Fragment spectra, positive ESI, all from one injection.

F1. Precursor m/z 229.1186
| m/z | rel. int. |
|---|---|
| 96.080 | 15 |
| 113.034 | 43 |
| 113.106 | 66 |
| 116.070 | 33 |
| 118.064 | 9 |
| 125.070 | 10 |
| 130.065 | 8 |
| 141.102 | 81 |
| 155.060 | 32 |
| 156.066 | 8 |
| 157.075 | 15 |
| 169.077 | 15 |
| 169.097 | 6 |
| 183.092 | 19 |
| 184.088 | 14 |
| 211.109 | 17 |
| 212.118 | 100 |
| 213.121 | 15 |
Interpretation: C10H17N2O4+; most likely C10H16N2O4 as [M+H]+. No structure assigned. Observed at 1.9 min.
Annotated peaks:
96.080 = C6H10N+
113.034 = C4H5N2O2+
113.106 = C6H13N2+
116.070 = C5H10NO2+
118.064 = C8H8N+
125.070 = C6H9N2O+
130.065 = C9H8N+
141.102 = C7H13N2O+
157.075 = C10H9N2+
169.097 = C8H13N2O2+

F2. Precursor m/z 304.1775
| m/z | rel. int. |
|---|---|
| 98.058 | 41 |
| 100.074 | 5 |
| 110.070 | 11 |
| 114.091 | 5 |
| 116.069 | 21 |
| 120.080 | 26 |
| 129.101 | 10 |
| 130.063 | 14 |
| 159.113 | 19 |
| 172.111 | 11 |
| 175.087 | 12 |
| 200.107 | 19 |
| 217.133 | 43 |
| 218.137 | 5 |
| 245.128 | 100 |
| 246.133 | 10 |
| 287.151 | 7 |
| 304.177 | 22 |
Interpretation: Likely N=C(N)NCCCC1NC(=O)C(Cc2ccccc2)NC1=O or a close isomer (C15H21N5O2, [M+H]+). Likely class: Carboxylic acids and derivatives. Observed at 2.0 min.
Annotated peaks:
98.058 = C5H8NO+
100.074 = C5H10NO+
110.070 = C5H8N3+
114.091 = C6H12NO+
116.069 = C5H10NO2+
120.080 = C8H10N+
130.063 = C9H8N+
159.113 = C7H15N2O2+
172.111 = C12H14N+
175.087 = C10H11N2O+
200.107 = C13H14NO+
217.133 = C13H17N2O+
245.128 = C14H17N2O2+
287.151 = C15H19N4O2+
304.177 = C15H22N5O2+ (precursor)
Structure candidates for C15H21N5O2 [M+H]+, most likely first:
N=C(N)NCCCC1NC(=O)C(Cc2ccccc2)NC1=O (0.76)
none of these (0.24)

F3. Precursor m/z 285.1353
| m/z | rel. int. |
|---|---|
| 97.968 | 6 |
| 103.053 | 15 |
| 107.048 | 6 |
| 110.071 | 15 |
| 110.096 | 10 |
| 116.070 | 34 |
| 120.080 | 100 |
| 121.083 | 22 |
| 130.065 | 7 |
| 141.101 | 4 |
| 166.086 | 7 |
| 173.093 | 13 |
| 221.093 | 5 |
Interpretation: Tentative formulas, best first: C12H21N4O2S+, score 0.12. Low-mass fragments fit 116.070 C5H10NO2+. Observed at 2.0 min.

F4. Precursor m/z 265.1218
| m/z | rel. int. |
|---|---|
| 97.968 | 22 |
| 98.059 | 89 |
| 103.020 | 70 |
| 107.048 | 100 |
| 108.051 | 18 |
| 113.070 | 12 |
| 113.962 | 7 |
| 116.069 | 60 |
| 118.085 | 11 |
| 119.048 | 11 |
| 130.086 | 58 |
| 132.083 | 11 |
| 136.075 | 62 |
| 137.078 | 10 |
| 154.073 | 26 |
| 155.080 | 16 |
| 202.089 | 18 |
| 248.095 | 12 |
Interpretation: C10H21N2O4S+; most likely C10H20N2O4S as [M+H]+. No structure assigned. Likely class: Carboxylic acids and derivatives. Observed at 2.1 min.
Annotated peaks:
97.968 = C3NOS+
98.059 = C5H8NO+
103.020 = C4H7OS+
107.048 = C7H7O+
113.070 = C5H9N2O+
113.962 = C3NO2S+
116.069 = C5H10NO2+
118.085 = C5H12NO2+
119.048 = C8H7O+
130.086 = C6H12NO2+
132.083 = C6H14NS+
136.075 = C8H10NO+
155.080 = C7H11N2O2+
202.089 = C9H16NO2S+
248.095 = C10H18NO4S+

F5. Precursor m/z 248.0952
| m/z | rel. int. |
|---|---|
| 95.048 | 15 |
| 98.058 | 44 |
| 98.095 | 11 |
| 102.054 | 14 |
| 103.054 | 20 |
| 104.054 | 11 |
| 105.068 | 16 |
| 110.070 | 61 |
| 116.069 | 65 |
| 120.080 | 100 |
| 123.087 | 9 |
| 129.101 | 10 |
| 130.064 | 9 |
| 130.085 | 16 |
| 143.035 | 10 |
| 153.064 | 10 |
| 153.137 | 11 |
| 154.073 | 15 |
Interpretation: Low-mass fragments fit 116.069 C5H10NO2+, 102.054 C4H8NO2+, 98.095 C6H12N+. Observed at 2.1 min.

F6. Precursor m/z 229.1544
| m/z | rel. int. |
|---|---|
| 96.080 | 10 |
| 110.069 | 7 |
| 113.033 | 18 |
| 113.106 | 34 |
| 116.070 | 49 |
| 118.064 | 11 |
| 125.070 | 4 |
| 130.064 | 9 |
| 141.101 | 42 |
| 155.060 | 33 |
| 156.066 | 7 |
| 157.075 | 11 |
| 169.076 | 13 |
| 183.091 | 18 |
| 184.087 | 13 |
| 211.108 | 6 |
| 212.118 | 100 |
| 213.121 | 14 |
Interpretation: Tentative composition C11H21N2O3+. A better scan would help confirm this. Much of the strong signal is not assigned to this ion. Observed at 2.1 min.

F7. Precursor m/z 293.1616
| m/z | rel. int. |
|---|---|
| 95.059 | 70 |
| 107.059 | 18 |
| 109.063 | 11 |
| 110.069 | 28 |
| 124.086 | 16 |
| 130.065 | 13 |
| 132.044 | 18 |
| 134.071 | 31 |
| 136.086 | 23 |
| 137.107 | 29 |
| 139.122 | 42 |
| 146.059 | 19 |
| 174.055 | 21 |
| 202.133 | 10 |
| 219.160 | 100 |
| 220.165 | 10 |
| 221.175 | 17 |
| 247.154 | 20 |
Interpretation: Tentative formulas, best first: C14H21N4O3+, score 0.17. Losses from the precursor: CH2O2 to 247.154, C2H2O3 to 219.160. Observed at 2.1 min.

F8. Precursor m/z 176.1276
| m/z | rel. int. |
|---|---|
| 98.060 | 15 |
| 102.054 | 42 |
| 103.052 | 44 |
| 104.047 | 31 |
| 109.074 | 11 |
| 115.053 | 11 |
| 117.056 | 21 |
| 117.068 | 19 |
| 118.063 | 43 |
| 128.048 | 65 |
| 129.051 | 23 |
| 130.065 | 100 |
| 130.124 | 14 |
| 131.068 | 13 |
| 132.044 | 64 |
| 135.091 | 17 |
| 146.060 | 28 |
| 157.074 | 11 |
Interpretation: C8H18NO3+; most likely C8H17NO3 as [M+H]+. No structure assigned. Much of the strong signal is not assigned to this ion. Observed at 2.1 min.

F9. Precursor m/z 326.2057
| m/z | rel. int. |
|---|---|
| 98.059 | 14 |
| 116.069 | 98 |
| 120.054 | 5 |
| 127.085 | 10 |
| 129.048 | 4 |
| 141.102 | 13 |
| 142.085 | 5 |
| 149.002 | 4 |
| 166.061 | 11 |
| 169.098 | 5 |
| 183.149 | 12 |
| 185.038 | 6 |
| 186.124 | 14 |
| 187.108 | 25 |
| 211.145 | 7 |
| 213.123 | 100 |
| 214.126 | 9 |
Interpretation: Tentatively Ile-Pro-Pro, CCC(C)C(N)C(=O)N1CCCC1C(=O)N1CCCC1C(=O)O or a related isomer (C16H27N3O4, [M+H]+). Likely class: Polypeptides. Observed at 2.1 min.
Annotated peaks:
98.059 = C5H8NO+
116.069 = C5H10NO2+
120.054 = C6H6N3+
127.085 = C6H11N2O+
141.102 = C7H13N2O+
142.085 = C7H12NO2+
166.061 = C7H8N3O2+
169.098 = C8H13N2O2+
183.149 = C10H19N2O+
187.108 = C8H15N2O3+
211.145 = C11H19N2O2+
213.123 = C10H17N2O3+
Structure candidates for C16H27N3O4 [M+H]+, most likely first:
Ile-Pro-Pro, CCC(C)C(N)C(=O)N1CCCC1C(=O)N1CCCC1C(=O)O (0.38)
Leu-Pro-Pro, CC(C)CC(N)C(=O)N1CCCC1C(=O)N1CCCC1C(=O)O (0.30)
none of these (0.32)

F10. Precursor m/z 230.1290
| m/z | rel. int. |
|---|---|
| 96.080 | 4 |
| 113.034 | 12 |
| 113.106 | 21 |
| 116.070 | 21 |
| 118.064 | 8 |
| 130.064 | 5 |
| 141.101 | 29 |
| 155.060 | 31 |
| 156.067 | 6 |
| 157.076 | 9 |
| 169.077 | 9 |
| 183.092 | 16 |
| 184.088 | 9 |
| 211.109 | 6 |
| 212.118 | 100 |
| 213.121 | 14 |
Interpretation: Tentative formulas, best first: C13H16N3O+, score 0.22. Losses from the precursor: H2O to 212.118. Low-mass fragments fit 113.106 C6H13N2+. Observed at 2.2 min.

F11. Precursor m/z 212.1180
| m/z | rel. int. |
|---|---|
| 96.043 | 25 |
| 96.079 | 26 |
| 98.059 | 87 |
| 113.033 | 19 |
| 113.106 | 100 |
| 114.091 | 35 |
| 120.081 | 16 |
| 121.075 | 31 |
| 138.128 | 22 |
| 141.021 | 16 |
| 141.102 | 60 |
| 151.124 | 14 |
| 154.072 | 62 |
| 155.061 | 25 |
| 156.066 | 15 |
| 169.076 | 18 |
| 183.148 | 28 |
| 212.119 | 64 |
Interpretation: Low-mass fragments fit 151.124 C9H15N2+, 138.128 C9H16N+, 113.106 C6H13N2+. Observed at 2.3 min.

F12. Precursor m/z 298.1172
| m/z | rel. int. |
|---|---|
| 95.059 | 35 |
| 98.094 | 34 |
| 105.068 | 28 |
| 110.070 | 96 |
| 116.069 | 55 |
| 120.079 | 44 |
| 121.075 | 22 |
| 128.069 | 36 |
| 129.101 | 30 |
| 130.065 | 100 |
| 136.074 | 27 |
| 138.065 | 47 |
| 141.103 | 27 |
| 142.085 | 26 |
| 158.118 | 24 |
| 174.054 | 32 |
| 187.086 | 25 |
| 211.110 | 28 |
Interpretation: Tentative formulas, best first: C16H16N3O3+, score 0.64. If right, neutral C16H15N3O3, [M+H]+. Assuming C16H16N3O3+: main product ions: 211.110 C15H15O+, 187.086 C11H11N2O+, 174.054 C10H8NO2+, 138.065 C6H8N3O+, 136.074 C8H10NO+, 130.065 C9H8N+, 128.069 C6H10NO2+, 121.075 C7H9N2+, 120.079 C8H10N+, 116.069 C5H10NO2+, 110.070 C5H8N3+, 105.068 C8H9+, 95.059 C5H7N2+. Observed at 2.3 min.

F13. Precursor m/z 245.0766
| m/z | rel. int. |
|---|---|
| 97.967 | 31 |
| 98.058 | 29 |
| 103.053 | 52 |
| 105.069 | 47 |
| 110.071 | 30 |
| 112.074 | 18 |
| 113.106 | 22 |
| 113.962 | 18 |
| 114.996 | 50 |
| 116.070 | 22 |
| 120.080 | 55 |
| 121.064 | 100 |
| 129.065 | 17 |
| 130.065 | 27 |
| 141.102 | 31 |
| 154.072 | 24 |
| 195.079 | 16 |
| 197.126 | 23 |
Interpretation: Tentative formulas, best first: C9H13N2O6+, score 0.10. Low-mass fragments fit 116.070 C5H10NO2+, 113.106 C6H13N2+. Observed at 2.3 min.

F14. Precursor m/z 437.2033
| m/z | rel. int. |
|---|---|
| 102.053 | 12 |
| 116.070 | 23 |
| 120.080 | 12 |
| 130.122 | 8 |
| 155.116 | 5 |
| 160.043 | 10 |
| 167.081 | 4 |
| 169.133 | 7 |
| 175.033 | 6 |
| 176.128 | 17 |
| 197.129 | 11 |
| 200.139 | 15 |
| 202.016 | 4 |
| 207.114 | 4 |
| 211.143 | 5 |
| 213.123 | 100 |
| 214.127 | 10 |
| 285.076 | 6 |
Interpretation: C18H30N4NaO7+; most likely C18H30N4O7 as [M+Na]+. No structure assigned. Another ion of the same compound would help confirm this. Observed at 2.3 min.
Annotated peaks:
102.053 = C4H8NO2+
116.070 = C5H10NO2+
120.080 = C8H10N+
130.122 = C7H16NO+
169.133 = C9H17N2O+
176.128 = C8H18NO3+
285.076 = C8H14N4NaO6+

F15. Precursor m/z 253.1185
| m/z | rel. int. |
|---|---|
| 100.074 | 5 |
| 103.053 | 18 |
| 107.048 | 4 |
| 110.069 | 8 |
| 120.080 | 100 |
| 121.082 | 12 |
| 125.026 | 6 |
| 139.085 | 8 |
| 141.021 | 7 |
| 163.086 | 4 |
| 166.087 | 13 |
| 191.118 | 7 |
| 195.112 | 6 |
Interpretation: Tentative composition C12H17N2O4+. Likely class: Carboxylic acids and derivatives. Observed at 2.3 min.
Annotated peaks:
100.074 = C5H10NO+
103.053 = C8H7+
107.048 = C7H7O+
120.080 = C8H10N+
139.085 = C7H11N2O+
163.086 = C9H11N2O+
166.087 = C9H12NO2+
191.118 = C11H15N2O+
195.112 = C10H15N2O2+

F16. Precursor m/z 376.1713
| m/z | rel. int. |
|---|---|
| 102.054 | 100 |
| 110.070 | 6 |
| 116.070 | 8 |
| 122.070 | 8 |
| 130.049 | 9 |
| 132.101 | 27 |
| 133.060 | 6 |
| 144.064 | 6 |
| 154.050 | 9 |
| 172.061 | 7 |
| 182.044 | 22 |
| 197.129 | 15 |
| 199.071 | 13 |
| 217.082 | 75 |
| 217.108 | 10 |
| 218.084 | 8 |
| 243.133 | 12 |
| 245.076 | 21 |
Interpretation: C15H26N3O8+; most likely C15H25N3O8 as [M+H]+. No structure assigned. Likely class: Polypeptides. Observed at 2.3 min.
Annotated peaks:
102.054 = C4H8NO2+
110.070 = C5H8N3+
116.070 = C5H10NO2+
122.070 = C6H8N3+
130.049 = C5H8NO3+
132.101 = C6H14NO2+
133.060 = C4H9N2O3+
144.064 = C6H10NO3+
154.050 = C7H8NO3+
172.061 = C7H10NO4+
182.044 = C8H8NO4+
197.129 = C10H17N2O2+
199.071 = C8H11N2O4+
217.082 = C8H13N2O5+
243.133 = C11H19N2O4+
245.076 = C9H13N2O6+
Structure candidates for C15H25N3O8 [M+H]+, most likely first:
Asp-Glu-Ile, CCC(C)C(NC(=O)C(CCC(=O)O)NC(=O)C(N)CC(=O)O)C(=O)O (0.07)
Asp-Glu-Leu, CC(C)CC(NC(=O)C(CCC(=O)O)NC(=O)C(N)CC(=O)O)C(=O)O (0.06)
none of these (0.87)

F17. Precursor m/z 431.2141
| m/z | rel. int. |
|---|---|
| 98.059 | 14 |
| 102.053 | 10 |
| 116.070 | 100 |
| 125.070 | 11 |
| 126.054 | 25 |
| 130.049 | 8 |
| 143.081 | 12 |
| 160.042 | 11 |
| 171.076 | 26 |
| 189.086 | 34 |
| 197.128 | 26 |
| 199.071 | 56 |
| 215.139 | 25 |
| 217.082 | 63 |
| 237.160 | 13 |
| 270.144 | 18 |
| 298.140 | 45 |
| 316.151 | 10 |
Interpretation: C18H31N4O8+; most likely C18H30N4O8 as [M+H]+. No structure assigned. Observed at 2.4 min.
Annotated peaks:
98.059 = C5H8NO+
102.053 = C4H8NO2+
116.070 = C5H10NO2+
125.070 = C6H9N2O+
126.054 = C6H8NO2+
130.049 = C5H8NO3+
143.081 = C6H11N2O2+
171.076 = C7H11N2O3+
189.086 = C7H13N2O4+
197.128 = C10H17N2O2+
199.071 = C8H11N2O4+
215.139 = C10H19N2O3+
298.140 = C13H20N3O5+

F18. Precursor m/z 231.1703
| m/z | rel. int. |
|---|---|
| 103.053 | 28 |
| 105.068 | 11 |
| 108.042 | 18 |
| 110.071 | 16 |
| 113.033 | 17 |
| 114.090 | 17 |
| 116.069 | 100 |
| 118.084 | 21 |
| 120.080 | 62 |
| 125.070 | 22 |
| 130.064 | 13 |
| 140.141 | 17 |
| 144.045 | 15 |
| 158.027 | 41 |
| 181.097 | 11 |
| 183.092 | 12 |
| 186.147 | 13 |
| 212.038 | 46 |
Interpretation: Low-mass fragments fit 140.141 C9H18N+, 118.084 C5H12NO2+, 116.069 C5H10NO2+. Observed at 2.5 min.

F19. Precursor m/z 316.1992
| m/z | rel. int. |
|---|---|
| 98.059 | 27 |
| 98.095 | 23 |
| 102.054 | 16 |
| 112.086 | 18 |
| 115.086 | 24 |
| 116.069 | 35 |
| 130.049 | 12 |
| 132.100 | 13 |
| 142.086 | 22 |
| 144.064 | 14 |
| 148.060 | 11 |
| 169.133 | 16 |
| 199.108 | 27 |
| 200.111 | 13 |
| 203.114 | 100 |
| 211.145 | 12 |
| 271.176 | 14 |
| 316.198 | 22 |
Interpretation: Losses from the precursor: CH3NO to 271.176. Low-mass fragments fit 116.069 C5H10NO2+, 115.086 C5H11N2O+, 102.054 C4H8NO2+, 98.095 C6H12N+. Observed at 2.5 min.

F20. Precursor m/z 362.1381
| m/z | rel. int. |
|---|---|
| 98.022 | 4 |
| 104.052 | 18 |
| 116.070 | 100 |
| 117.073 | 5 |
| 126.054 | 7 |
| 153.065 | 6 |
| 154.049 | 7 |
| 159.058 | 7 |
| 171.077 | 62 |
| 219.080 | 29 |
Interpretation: Tentatively Asp-Met-Pro, CSCCC(NC(=O)C(N)CC(=O)O)C(=O)N1CCCC1C(=O)O or a related isomer (C14H23N3O6S, [M+H]+). Likely class: Carboxylic acids and derivatives. Observed at 2.6 min.
Annotated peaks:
98.022 = C4H4NO2+
104.052 = C4H10NS+
116.070 = C5H10NO2+
126.054 = C6H8NO2+
153.065 = C7H9N2O2+
154.049 = C7H8NO3+
159.058 = C6H11N2OS+
171.077 = C7H11N2O3+
Structure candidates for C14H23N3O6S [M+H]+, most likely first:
Asp-Met-Pro, CSCCC(NC(=O)C(N)CC(=O)O)C(=O)N1CCCC1C(=O)O (0.41)
Met-Asp-Pro, CSCCC(N)C(=O)NC(CC(=O)O)C(=O)N1CCCC1C(=O)O (0.04)
none of these (0.55)

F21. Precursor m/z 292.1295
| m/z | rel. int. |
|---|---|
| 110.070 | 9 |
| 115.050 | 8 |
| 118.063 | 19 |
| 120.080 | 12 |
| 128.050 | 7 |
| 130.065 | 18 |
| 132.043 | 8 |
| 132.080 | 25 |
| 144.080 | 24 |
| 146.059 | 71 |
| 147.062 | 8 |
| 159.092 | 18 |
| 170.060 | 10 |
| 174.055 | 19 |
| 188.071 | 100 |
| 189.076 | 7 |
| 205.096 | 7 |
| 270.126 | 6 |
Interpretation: Tentatively NC(CO)C(=O)NC(Cc1c[nH]c2ccccc12)C(=O)O or a related isomer (C14H17N3O4, [M+H]+). Likely class: Carboxylic acids and derivatives. Observed at 2.8 min.
Annotated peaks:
110.070 = C5H8N3+
115.050 = C4H7N2O2+
118.063 = C8H8N+
120.080 = C8H10N+
128.050 = C9H6N+
130.065 = C9H8N+
132.043 = C8H6NO+
132.080 = C9H10N+
144.080 = C10H10N+
146.059 = C9H8NO+
159.092 = C10H11N2+
170.060 = C11H8NO+
174.055 = C10H8NO2+
188.071 = C11H10NO2+
205.096 = C11H13N2O2+
Structure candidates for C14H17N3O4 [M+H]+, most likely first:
NC(CO)C(=O)NC(Cc1c[nH]c2ccccc12)C(=O)O (0.65)
none of these (0.35)

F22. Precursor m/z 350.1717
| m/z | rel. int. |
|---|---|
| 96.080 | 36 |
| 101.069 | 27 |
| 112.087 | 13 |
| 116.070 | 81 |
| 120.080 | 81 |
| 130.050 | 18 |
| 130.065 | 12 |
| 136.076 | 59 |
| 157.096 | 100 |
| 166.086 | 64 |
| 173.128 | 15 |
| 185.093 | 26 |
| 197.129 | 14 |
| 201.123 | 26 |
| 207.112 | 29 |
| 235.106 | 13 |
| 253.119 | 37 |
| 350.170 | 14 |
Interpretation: Low-mass fragments fit 116.070 C5H10NO2+, 101.069 C4H9N2O+. Observed at 2.8 min.

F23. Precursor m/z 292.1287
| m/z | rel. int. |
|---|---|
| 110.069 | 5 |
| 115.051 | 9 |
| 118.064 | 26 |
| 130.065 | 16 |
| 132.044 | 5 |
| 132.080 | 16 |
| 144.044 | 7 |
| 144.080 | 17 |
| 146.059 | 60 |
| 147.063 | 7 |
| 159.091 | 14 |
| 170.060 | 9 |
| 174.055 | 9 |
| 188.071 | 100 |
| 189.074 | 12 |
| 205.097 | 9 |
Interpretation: Tentatively NC(CO)C(=O)NC(Cc1c[nH]c2ccccc12)C(=O)O or a related isomer (C14H17N3O4, [M+H]+). Likely class: Carboxylic acids and derivatives. Observed at 3.2 min.
Annotated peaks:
110.069 = C5H8N3+
115.051 = C4H7N2O2+
118.064 = C8H8N+
130.065 = C9H8N+
132.044 = C8H6NO+
132.080 = C9H10N+
144.044 = C9H6NO+
144.080 = C10H10N+
146.059 = C9H8NO+
159.091 = C10H11N2+
170.060 = C11H8NO+
174.055 = C10H8NO2+
188.071 = C11H10NO2+
205.097 = C11H13N2O2+
Structure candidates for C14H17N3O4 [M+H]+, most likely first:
NC(CO)C(=O)NC(Cc1c[nH]c2ccccc12)C(=O)O (0.66)
none of these (0.34)

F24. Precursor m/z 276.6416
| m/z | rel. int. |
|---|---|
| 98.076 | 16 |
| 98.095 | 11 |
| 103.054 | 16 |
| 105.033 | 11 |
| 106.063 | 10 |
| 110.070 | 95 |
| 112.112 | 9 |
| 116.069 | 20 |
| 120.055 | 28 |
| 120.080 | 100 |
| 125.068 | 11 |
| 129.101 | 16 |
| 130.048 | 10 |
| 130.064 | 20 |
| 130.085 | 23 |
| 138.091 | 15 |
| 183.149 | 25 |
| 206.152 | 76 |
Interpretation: Unassigned. Observed at 3.4 min.

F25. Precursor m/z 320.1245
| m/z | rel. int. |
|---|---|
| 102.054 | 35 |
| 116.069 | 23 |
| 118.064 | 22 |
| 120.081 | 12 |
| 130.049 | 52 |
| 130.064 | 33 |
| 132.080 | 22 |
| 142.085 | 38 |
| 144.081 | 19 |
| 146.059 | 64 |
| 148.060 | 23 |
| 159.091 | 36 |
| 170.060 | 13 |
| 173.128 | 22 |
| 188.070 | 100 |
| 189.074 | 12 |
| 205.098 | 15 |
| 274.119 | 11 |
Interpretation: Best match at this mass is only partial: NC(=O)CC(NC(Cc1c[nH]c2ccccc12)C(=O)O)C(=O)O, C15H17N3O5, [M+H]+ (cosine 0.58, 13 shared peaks). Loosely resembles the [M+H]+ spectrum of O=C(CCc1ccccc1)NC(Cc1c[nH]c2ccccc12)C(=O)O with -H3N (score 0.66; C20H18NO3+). Tentative formulas, best first: C12H22N3O5S+, score 0.54; C15H18N3O5+, score 0.17. If right, neutral C12H21N3O5S, [M+H]+. Assuming C12H22N3O5S+: peaks explained: 274.119 C11H20N3O3S+, 188.070 C11H10NO2+, 173.128 C8H17N2O2+, 159.091 C10H11N2+, 148.060 C5H10NO4+, 146.059 C9H8NO+, 144.081 C10H10N+, 142.085 C7H12NO2+, 132.080 C9H10N+, 130.064 C9H8N+, 130.049 C5H8NO3+, 120.081 C8H10N+, 118.064 C8H8N+, 116.069 C5H10NO2+, 102.054 C4H8NO2+. Losses from the precursor: CH2O2 to 274.119. Observed at 3.4 min.

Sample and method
Species: Photorhabdus or Xenorhabdus
Acquired on: impact
Preparation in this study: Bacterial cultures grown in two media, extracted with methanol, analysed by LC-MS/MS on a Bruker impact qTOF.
Run details: method: Bruker impact qTOF LC-MS/MS; material: bacterial culture extract; extract: methanol
Title: PhotoXeno Thai screen
